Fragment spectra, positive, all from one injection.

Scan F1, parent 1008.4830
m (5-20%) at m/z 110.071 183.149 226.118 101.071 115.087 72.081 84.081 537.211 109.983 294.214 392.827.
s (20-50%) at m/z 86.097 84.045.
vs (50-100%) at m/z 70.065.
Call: Fragments with one fitting formula: 115.087 C5H11N2O+, 110.071 C5H8N3+, 101.071 C4H9N2O+, 86.097 C5H12N+, 84.081 C5H10N+, 84.045 C4H6NO+, 72.081 C4H10N+, 70.065 C4H8N+. Commonly read as 110.071 (histidine immonium), 86.097 (leucine or isoleucine immonium), 84.045 (glutamate or glutamine fragment), though other structures fit. Retention 261 s.

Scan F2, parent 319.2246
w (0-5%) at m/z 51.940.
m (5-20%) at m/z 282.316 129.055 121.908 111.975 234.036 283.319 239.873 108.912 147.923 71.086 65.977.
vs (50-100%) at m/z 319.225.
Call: The ion is C18H32NaO3+. This ion alone may not settle the call. Retention 311 s.

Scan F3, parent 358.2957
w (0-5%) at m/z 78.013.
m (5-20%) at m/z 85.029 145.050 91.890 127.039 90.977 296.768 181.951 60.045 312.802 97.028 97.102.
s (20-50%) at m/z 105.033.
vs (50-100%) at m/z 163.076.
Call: Tentative composition C20H40NO4+. This ion alone may not settle the call. (p = 0.69). Retention 323 s.
Fragment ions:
  m/z 163.076 C10H11O2+
  m/z 145.050 C6H9O4+
  m/z 127.039 C6H7O3+
  m/z 105.033 C7H5O+
  m/z 97.102 C7H13+
  m/z 97.028 C5H5O2+
  m/z 85.029 C4H5O2+
  m/z 60.045 C2H6NO+

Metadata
Source: Homo sapiens
Mass spectrometer: Q Exactive
Material: human milk
